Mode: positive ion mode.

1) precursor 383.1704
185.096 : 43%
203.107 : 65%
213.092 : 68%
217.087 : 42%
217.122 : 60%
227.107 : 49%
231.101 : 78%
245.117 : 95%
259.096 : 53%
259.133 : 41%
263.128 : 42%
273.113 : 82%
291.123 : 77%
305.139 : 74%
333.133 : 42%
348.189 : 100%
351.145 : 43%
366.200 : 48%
C19H27O8+; most likely C19H26O8 as [M+H]+. No structure assigned. Estimated probability 0.91. RT = 8.0 min.
Assigned peaks: 351.145 = C18H23O7+ (CH4O lost) | 333.133 = C18H21O6+ (CH6O2 lost) | 305.139 = C17H21O5+ (C2H6O3 lost) | 291.123 = C16H19O5+ (C3H8O3 lost) | 273.113 = C16H17O4+ | 263.128 = C15H19O4+ | 259.133 = C16H19O3+ | 245.117 = C15H17O3+ | 231.101 = C14H15O3+ | 217.122 = C14H17O2+ | 217.087 = C13H13O3+ | 203.107 = C13H15O2+ | 185.096 = C13H13O+

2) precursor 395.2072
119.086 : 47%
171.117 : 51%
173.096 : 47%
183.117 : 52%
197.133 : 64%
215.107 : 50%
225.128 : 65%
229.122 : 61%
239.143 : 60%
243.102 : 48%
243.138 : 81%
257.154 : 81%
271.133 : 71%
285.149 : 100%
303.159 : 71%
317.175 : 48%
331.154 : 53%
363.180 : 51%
C21H31O7+; most likely C21H30O7 as [M+H]+. No structure assigned. Estimated probability 0.72. RT = 9.8 min.
Assigned peaks: 363.180 = C20H27O6+ (CH4O lost) | 331.154 = C19H23O5+ (C2H8O2 lost) | 317.175 = C19H25O4+ (C2H6O3 lost) | 303.159 = C18H23O4+ (C3H8O3 lost) | 285.149 = C18H21O3+ | 257.154 = C17H21O2+ | 243.138 = C16H19O2+ | 229.122 = C15H17O2+ | 215.107 = C14H15O2+ | 197.133 = C15H17+ | 183.117 = C14H15+ | 173.096 = C12H13O+ | 171.117 = C13H15+ | 119.086 = C9H11+

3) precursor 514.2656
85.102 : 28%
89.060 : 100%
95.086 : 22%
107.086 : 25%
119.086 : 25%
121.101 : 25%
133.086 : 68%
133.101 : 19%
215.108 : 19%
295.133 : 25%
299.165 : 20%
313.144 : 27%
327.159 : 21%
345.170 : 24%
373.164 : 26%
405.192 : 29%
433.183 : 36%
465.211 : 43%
Best ion formula, uncertain: C25H40NO10+. Another ion of the same compound would help confirm this. Estimated probability 0.66. RT = 9.9 min.
Assigned peaks: 405.192 = C22H29O7+ | 215.108 = C14H15O2+ | 133.101 = C10H13+ | 133.086 = C6H13O3+ | 121.101 = C9H13+ | 119.086 = C9H11+ | 107.086 = C8H11+ | 95.086 = C7H11+ | 89.060 = C4H9O2+ | 85.102 = C6H13+

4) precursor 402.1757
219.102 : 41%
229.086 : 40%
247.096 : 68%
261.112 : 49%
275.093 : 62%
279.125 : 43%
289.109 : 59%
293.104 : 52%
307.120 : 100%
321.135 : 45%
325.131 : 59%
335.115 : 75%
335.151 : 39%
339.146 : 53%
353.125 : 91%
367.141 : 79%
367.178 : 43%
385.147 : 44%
C18H28NO9+; most likely C18H24O9 as [M+NH4]+. No structure assigned. RT = 6.1 min

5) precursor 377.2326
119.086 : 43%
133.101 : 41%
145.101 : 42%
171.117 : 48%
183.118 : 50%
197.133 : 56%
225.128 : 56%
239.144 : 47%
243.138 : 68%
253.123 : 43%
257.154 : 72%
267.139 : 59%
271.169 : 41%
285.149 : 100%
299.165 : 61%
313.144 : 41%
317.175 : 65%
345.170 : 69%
C22H33O5+; most likely C22H32O5 as [M+H]+. No structure assigned. Estimated probability 0.72. RT = 10.2 min.
Assigned peaks: 317.175 = C19H25O4+ (C3H8O lost) | 299.165 = C19H23O3+ (C3H10O2 lost) | 271.169 = C18H23O2+ | 257.154 = C17H21O2+ | 243.138 = C16H19O2+ | 197.133 = C15H17+ | 183.118 = C14H15+ | 171.117 = C13H15+ | 145.101 = C11H13+ | 133.101 = C10H13+ | 119.086 = C9H11+

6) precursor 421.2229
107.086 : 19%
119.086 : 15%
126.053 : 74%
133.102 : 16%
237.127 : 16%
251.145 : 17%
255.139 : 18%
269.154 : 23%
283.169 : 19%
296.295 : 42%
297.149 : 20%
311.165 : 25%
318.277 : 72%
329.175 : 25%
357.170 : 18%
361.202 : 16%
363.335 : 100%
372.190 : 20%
C23H33O7+; most likely C23H32O7 as [M+H]+. No structure assigned. A better scan would help confirm this. Estimated probability 0.72. RT = 10.2 min.
Assigned peaks: 361.202 = C21H29O5+ (C2H4O2 lost) | 357.170 = C21H25O5+ (C2H8O2 lost) | 329.175 = C20H25O4+ (C3H8O3 lost) | 311.165 = C20H23O3+ | 283.169 = C19H23O2+ | 269.154 = C18H21O2+ | 255.139 = C17H19O2+ | 133.102 = C10H13+ | 119.086 = C9H11+ | 107.086 = C8H11+

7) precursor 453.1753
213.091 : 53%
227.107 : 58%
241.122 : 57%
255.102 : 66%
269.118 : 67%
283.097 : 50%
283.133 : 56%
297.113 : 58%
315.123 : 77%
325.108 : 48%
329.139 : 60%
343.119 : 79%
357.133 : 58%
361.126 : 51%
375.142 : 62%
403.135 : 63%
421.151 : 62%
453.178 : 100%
C22H29O10+; most likely C22H28O10 as [M+H]+. No structure assigned. Estimated probability 0.85. RT = 6.4 min.
Assigned peaks: 453.178 = C22H29O10+ precursor | 421.151 = C21H25O9+ (CH4O lost) | 343.119 = C19H19O6+ | 329.139 = C19H21O5+ | 325.108 = C19H17O5+ | 315.123 = C18H19O5+ | 283.133 = C18H19O3+ | 269.118 = C17H17O3+ | 255.102 = C16H15O3+ | 241.122 = C16H17O2+ | 227.107 = C15H15O2+ | 213.091 = C14H13O2+

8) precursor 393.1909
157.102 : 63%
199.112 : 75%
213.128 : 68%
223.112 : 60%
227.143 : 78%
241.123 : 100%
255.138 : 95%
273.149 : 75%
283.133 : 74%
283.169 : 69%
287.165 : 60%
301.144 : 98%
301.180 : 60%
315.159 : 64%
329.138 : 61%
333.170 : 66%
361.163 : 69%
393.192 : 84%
C21H29O7+; most likely C21H28O7 as [M+H]+. No structure assigned. Estimated probability 0.85. RT = 9.8 min.
Assigned peaks: 393.192 = C21H29O7+ precursor | 333.170 = C19H25O5+ (C2H4O2 lost) | 301.180 = C19H25O3+ (C2H4O4 lost) | 301.144 = C18H21O4+ (C3H8O3 lost) | 287.165 = C18H23O3+ | 283.169 = C19H23O2+ | 283.133 = C18H19O3+ | 273.149 = C17H21O3+ | 255.138 = C17H19O2+ | 241.123 = C16H17O2+ | 227.143 = C16H19O+ | 213.128 = C15H17O+ | 199.112 = C14H15O+ | 157.102 = C12H13+

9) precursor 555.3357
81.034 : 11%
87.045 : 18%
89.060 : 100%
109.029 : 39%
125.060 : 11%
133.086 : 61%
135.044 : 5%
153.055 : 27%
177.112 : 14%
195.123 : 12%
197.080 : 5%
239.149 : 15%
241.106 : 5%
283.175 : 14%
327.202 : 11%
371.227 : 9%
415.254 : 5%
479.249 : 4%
By mass alone: 153.055 C8H9O3+, 133.086 C6H13O3+, 125.060 C7H9O2+, 109.029 C6H5O2+, 89.060 C4H9O2+, 87.045 C4H7O2+, 81.034 C5H5O+. Often a marker: 133.086 (polyethylene glycol unit), 89.060 (polyethylene glycol unit); isomers are possible. RT = 5.2 min

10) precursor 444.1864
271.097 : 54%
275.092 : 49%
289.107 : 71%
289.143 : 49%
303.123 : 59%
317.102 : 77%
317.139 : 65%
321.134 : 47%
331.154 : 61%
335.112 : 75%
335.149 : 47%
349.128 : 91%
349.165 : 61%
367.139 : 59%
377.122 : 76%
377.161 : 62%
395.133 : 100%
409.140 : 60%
C20H30NO10+; most likely C20H26O10 as [M+NH4]+. No structure assigned. A better scan would help confirm this. Estimated probability 0.87. RT = 6.8 min.
Assigned peaks: 367.139 = C18H23O8+ (C2H7NO2 lost) | 349.165 = C19H25O6+ (CH5NO4 lost) | 335.149 = C18H23O6+ | 335.112 = C17H19O7+ | 331.154 = C19H23O5+ | 321.134 = C17H21O6+ | 317.139 = C18H21O5+ | 317.102 = C17H17O6+ | 303.123 = C17H19O5+ | 289.143 = C17H21O4+

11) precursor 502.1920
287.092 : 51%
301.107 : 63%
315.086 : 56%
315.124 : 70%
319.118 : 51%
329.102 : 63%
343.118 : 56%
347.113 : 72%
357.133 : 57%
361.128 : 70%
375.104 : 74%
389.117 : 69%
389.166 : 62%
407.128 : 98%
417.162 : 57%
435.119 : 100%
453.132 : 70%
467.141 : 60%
Best ion formula, uncertain: C22H32NO12+. RT = 5.9 min

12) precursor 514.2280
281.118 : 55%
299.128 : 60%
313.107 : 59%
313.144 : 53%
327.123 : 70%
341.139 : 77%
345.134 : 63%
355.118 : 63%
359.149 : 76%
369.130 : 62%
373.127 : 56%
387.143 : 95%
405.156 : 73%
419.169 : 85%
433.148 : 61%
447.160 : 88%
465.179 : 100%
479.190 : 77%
C24H36NO11+; most likely C24H32O11 as [M+NH4]+. No structure assigned. RT = 7.5 min

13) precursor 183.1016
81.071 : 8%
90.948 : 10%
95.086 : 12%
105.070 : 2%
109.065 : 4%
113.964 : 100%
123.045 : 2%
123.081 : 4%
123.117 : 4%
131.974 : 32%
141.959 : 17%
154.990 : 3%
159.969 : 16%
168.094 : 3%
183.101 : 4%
Likely inorganic or metal-containing ion. A better scan would help confirm this. Estimated probability 0.78. RT = 10.3 min

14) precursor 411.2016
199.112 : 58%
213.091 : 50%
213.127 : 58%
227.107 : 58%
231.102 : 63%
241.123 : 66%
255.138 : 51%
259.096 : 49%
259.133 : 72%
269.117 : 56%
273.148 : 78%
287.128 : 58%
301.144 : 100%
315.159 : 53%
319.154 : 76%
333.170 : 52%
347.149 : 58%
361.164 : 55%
C21H31O8+; most likely C21H30O8 as [M+H]+. No structure assigned. Estimated probability 0.88. RT = 8.9 min.
Assigned peaks: 347.149 = C19H23O6+ (C2H8O2 lost) | 333.170 = C19H25O5+ (C2H6O3 lost) | 319.154 = C18H23O5+ (C3H8O3 lost) | 315.159 = C19H23O4+ (C2H8O4 lost) | 301.144 = C18H21O4+ | 273.148 = C17H21O3+ | 259.133 = C16H19O3+ | 231.102 = C14H15O3+ | 213.127 = C15H17O+ | 213.091 = C14H13O2+ | 199.112 = C14H15O+

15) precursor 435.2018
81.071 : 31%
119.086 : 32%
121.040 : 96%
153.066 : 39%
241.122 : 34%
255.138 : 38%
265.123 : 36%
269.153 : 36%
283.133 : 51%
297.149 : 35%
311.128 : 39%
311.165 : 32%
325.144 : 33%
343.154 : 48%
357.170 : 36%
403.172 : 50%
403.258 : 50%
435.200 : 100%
C23H31O8+; most likely C23H30O8 as [M+H]+. No structure assigned. A better scan would help confirm this. Estimated probability 0.73. RT = 9.6 min.
Assigned peaks: 435.200 = C23H31O8+ precursor | 357.170 = C21H25O5+ (C2H6O3 lost) | 343.154 = C20H23O5+ (C3H8O3 lost) | 325.144 = C20H21O4+ | 311.165 = C20H23O3+ | 297.149 = C19H21O3+ | 283.133 = C18H19O3+ | 255.138 = C17H19O2+ | 241.122 = C16H17O2+ | 119.086 = C9H11+ | 81.071 = C6H9+

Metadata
Source given for the study: environmental samples
Acquired on: Q Exactive
Preparation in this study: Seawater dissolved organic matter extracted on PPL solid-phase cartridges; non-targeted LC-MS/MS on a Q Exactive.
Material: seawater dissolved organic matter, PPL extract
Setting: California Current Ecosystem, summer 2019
Extract: PPL solid-phase extraction
Title: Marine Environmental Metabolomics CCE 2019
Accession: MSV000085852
